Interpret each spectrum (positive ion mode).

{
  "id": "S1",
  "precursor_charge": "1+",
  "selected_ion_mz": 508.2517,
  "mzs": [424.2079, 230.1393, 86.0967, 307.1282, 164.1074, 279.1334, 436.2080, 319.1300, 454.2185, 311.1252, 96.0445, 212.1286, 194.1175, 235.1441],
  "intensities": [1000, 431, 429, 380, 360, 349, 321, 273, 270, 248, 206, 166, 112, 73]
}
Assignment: Neutral losses: 3 H2O to 454.2185. Small ions: 164.1074 C10H14NO+, 96.0445 C5H6NO+, 86.0967 C5H12N+. Often a marker: 86.0967 (leucine or isoleucine immonium); isomers are possible. Elutes at 335 s.

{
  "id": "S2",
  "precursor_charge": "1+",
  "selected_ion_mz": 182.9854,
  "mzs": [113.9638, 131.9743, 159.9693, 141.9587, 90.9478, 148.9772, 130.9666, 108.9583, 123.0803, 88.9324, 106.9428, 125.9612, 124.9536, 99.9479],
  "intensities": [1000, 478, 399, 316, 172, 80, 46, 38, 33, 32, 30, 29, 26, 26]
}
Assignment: Likely inorganic or metal-containing ion. Confidence 0.80. Elutes at 331 s.

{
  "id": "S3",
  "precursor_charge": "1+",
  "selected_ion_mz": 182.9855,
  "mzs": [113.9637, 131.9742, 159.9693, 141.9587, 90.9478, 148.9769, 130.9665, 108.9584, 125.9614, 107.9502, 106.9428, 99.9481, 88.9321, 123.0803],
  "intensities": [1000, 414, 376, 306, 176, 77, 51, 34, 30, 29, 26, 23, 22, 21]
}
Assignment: Likely inorganic or metal-containing ion. Confidence 0.80. Elutes at 352 s.

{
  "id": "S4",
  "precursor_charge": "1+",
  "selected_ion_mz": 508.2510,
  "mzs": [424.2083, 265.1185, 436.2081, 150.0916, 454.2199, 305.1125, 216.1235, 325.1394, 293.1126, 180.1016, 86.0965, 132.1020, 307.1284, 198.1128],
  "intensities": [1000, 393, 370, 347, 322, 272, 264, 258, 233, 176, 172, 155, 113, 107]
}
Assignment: Neutral losses: 3 H2O to 454.2199. Small ions: 150.0916 C9H12NO+, 132.1020 C6H14NO2+, 86.0965 C5H12N+. Often a marker: 86.0965 (leucine or isoleucine immonium); isomers are possible. Elutes at 346 s.

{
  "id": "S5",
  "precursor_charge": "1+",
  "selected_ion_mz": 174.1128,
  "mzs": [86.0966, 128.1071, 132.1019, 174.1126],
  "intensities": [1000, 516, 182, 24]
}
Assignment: Neutral losses: C2H2O to 132.1019, CH2O2 to 128.1071. [M+H]+ of C8H15NO3; a weak lead is N-acetyl-l-leucine, CC(=O)NC(CC(C)C)C(=O)O or something close to it. Class: Carboxylic acids and derivatives. Confidence 0.63. Elutes at 331 s.
Possible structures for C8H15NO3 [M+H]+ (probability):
- N-acetyl-l-leucine, CC(=O)NC(CC(C)C)C(=O)O, p=63%
- N-Acetyl-allo-isoleucine, CCC(C)C(NC(C)=O)C(=O)O, p=6%
- N-acetyl-d-norleucine, CCCCC(NC(C)=O)C(=O)O, p=6%
- not listed, p=25%

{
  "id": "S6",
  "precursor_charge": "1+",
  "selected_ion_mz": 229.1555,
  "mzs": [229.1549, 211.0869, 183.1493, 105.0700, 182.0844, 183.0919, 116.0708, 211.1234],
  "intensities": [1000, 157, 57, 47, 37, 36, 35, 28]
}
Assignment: Neutral losses: CH2O2 to 183.1493. Ion formula probably C11H21N2O3+. A better scan would help confirm this. Elutes at 349 s.

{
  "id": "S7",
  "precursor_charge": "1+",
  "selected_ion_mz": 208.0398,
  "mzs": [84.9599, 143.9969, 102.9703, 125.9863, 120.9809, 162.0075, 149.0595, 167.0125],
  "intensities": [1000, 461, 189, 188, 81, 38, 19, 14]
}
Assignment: Reads as calcium adduct ion (CaC7H10N3O2+). Confidence 0.80. Elutes at 356 s.

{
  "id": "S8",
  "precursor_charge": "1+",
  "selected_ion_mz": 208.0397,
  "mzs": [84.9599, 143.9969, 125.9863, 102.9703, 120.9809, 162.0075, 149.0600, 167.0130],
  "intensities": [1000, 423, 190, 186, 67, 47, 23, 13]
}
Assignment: Reads as calcium adduct ion (CaC7H10N3O2+). Confidence 0.80. Elutes at 366 s.

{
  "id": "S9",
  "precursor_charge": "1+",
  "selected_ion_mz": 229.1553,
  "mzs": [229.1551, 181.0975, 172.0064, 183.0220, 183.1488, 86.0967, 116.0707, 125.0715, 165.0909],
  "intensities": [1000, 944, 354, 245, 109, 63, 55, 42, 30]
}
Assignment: Neutral losses: CH2O2 to 183.1488. Assigned ions: 183.1488 C10H19N2O+, 181.0975 C9H13N2O2+, 125.0715 C6H9N2O+, 116.0707 C5H10NO2+, 86.0967 C5H12N+. Likely formula C11H20N2O3 ([M+H]+, ion C11H21N2O3+). Confidence 0.89. Elutes at 332 s.

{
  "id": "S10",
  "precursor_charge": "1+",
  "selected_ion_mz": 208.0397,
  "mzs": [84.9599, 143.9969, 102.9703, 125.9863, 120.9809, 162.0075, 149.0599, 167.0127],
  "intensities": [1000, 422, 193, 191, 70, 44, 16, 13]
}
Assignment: Reads as calcium adduct ion (CaC7H10N3O2+). Confidence 0.80. Elutes at 361 s.

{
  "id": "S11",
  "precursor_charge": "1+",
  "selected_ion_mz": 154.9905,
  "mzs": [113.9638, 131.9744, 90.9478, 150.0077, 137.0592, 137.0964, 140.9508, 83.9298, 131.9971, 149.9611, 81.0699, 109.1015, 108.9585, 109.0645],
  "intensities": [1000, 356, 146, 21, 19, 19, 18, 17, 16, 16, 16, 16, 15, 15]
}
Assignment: Reads as iron adduct ion (FeC4H7N2O+). Confidence 0.92. Elutes at 344 s.

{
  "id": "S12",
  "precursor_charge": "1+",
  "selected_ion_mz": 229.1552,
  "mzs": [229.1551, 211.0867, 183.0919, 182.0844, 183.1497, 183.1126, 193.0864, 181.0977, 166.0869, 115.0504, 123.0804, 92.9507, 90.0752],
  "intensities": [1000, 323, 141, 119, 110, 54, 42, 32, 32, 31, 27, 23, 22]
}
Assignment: Neutral losses: CH2O2 to 183.1497, C2H6O to 183.1126. The ion is C11H21N2O3+. A better scan would help confirm this. Elutes at 343 s.

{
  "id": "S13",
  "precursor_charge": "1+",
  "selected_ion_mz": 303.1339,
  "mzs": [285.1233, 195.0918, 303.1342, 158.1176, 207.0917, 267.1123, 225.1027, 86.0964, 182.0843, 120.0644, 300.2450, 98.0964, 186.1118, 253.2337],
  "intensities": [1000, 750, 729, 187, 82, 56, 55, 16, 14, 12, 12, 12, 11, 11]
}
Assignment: Neutral losses: H2O to 285.1233. Fragments: 285.1233 C16H17N2O3+, 195.0918 C13H11N2+. Tentatively Aspergillspin B, OCC(O)C(O)CC(O)c1nccc2c1[nH]c1ccccc12 (C16H18N2O4, [M+H]+). Confidence 0.54. Elutes at 331 s.
Possible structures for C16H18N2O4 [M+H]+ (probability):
- Aspergillspin B, OCC(O)C(O)CC(O)c1nccc2c1[nH]c1ccccc12, p=54%
- not listed, p=46%

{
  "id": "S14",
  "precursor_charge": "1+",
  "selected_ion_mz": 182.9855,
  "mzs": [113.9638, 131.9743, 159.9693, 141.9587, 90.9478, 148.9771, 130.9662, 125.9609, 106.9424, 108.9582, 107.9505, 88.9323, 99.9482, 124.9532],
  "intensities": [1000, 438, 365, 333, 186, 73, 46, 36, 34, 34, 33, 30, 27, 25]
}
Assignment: Likely inorganic or metal-containing ion. Confidence 0.80. Elutes at 357 s.

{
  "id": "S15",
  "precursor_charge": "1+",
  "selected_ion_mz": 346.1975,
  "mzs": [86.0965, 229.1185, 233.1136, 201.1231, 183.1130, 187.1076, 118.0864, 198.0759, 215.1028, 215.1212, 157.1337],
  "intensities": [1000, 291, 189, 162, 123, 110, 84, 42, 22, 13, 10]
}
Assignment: Peaks explained: 233.1136 C9H17N2O5+, 229.1185 C10H17N2O4+, 201.1231 C9H17N2O3+, 187.1076 C8H15N2O3+, 183.1130 C9H15N2O2+, 86.0965 C5H12N+. [M+H]+ of C15H27N3O6; a weak lead is Leu-Asp-Val, CC(C)CC(N)C(=O)NC(CC(=O)O)C(=O)NC(C(=O)O)C(C)C or something close to it. Confidence 0.51. Elutes at 329 s.
Possible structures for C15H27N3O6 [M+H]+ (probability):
- Leu-Asp-Val, CC(C)CC(N)C(=O)NC(CC(=O)O)C(=O)NC(C(=O)O)C(C)C, p=22%
- Ile-Asp-Val, CCC(C)C(N)C(=O)NC(CC(=O)O)C(=O)NC(C(=O)O)C(C)C, p=4%
- not listed, p=74%

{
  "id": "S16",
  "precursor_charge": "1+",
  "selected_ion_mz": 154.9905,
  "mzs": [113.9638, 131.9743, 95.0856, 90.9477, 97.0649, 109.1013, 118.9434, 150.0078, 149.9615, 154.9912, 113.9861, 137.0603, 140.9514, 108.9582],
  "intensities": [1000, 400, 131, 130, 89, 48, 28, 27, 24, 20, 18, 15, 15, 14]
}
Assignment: Reads as iron adduct ion (FeC4H7N2O+). Confidence 0.92. Elutes at 354 s.

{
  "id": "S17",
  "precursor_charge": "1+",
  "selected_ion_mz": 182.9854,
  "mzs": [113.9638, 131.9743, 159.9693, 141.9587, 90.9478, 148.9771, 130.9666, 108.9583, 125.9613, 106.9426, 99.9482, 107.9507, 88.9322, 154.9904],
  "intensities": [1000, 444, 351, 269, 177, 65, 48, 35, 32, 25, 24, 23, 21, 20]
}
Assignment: Likely inorganic or metal-containing ion. Confidence 0.80. Elutes at 362 s.

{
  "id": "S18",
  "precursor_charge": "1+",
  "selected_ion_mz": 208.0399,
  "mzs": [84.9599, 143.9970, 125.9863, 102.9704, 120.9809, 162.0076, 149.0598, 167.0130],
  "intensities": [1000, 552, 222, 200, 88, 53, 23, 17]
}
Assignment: Reads as calcium adduct ion (CaC7H10N3O2+). Confidence 0.80. Elutes at 339 s.

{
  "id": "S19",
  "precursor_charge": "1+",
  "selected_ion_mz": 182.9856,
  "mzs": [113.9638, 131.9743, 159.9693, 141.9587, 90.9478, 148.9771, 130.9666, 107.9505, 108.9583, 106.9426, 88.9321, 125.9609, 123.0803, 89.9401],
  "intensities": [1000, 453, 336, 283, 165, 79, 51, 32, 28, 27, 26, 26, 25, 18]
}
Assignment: Likely inorganic or metal-containing ion. Confidence 0.80. Elutes at 336 s.

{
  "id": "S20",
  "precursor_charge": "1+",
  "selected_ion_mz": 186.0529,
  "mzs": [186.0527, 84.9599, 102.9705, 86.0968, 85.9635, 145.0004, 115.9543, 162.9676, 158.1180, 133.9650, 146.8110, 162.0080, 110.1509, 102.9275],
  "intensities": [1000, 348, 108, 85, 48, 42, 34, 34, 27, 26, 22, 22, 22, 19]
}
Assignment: Ion formula probably C9H9NNaO2+. Another ion of the same compound would help confirm this. Elutes at 341 s.

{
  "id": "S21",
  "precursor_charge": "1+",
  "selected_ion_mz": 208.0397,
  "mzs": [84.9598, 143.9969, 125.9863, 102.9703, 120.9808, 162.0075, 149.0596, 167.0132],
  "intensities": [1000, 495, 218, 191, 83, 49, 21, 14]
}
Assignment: Reads as calcium adduct ion (CaC7H10N3O2+). Confidence 0.80. Elutes at 350 s.

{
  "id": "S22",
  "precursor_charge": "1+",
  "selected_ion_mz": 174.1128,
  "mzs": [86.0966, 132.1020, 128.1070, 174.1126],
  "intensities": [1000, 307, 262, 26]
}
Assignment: Neutral losses: C2H2O to 132.1020, CH2O2 to 128.1070. Main product ions: 132.1020 C6H14NO2+, 86.0966 C5H12N+. [M+H]+ of C8H15NO3; a weak lead is N-acetyl-l-leucine, CC(=O)NC(CC(C)C)C(=O)O or something close to it. Class: Carboxylic acids and derivatives. Confidence 0.63. Elutes at 342 s.
Possible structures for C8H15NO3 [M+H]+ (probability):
- N-acetyl-l-leucine, CC(=O)NC(CC(C)C)C(=O)O, p=63%
- N-Acetyl-allo-isoleucine, CCC(C)C(NC(C)=O)C(=O)O, p=6%
- N-acetyl-d-norleucine, CCCCC(NC(C)=O)C(=O)O, p=6%
- not listed, p=25%

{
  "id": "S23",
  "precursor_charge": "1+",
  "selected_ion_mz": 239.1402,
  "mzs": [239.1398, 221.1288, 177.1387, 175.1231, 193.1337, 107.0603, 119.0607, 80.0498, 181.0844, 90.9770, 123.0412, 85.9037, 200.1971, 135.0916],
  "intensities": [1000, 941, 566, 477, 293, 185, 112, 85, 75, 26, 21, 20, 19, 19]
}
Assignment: Neutral losses: H2O to 221.1288, CH2O2 to 193.1337, CH2O2 + H2O to 175.1231. Fragment formulas: 221.1288 C12H17N2O2+, 177.1387 C11H17N2+, 175.1231 C11H15N2+. Likely formula C12H18N2O3 ([M+H]+, ion C12H19N2O3+). Confidence 0.87. Elutes at 335 s.

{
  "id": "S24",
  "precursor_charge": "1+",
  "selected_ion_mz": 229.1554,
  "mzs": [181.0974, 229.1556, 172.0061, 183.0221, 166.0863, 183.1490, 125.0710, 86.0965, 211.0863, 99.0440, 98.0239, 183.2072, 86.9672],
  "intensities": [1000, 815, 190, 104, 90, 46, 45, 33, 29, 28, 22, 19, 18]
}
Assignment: Peaks explained: 183.1490 C10H19N2O+, 181.0974 C9H13N2O2+, 166.0863 C9H12NO2+, 125.0710 C6H9N2O+. Likely formula C11H20N2O3 ([M+H]+, ion C11H21N2O3+). Class: Carboxylic acids and derivatives. Confidence 0.89. Elutes at 338 s.

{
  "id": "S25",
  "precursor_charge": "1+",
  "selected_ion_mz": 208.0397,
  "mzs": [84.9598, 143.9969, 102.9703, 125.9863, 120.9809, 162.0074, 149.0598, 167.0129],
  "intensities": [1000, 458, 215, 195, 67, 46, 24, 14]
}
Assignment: Reads as calcium adduct ion (CaC7H10N3O2+). Confidence 0.80. Elutes at 344 s.

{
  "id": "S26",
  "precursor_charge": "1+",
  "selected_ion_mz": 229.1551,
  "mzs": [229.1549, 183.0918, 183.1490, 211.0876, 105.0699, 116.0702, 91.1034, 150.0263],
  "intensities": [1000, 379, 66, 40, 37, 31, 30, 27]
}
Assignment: Neutral losses: CH2O2 to 183.1490. The ion is C11H21N2O3+. A better scan would help confirm this. Elutes at 355 s.

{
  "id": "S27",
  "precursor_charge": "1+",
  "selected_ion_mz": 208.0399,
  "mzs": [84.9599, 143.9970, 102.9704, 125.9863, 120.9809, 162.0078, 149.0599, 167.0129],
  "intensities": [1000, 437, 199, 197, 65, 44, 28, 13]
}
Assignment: Reads as calcium adduct ion (CaC7H10N3O2+). Confidence 0.80. Elutes at 333 s.

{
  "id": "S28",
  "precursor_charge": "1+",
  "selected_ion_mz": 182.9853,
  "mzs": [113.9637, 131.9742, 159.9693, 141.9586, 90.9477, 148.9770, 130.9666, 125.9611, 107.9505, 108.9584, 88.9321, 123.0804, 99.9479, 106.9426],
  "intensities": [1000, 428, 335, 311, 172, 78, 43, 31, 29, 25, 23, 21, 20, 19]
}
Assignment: Likely inorganic or metal-containing ion. Confidence 0.80. Elutes at 347 s.

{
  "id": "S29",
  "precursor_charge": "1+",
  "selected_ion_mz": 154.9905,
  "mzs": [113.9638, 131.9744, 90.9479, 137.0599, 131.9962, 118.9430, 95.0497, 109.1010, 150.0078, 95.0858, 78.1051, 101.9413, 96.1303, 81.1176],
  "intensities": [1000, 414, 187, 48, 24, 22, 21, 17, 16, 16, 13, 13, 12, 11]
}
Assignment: Reads as iron adduct ion (FeC4H7N2O+). Confidence 0.92. Elutes at 337 s.

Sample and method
Instrument: Q-Exactive
Preparation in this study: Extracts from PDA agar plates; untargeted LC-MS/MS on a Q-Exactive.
Medium: PDA agar
Run type: medium control
Dataset: Fusarium - Serratia Interaction
